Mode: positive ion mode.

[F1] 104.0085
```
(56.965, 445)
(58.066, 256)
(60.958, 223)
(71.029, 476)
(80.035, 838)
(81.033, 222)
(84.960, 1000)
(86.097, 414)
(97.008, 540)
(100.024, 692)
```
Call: No formula scored well. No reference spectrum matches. RT 0.2 min.

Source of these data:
Organism or sample type: Rattus norvegicus
MS platform: maXis
Study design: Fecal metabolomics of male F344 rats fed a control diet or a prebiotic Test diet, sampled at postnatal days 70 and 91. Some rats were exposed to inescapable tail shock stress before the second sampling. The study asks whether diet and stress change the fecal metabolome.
Material: feces
Method: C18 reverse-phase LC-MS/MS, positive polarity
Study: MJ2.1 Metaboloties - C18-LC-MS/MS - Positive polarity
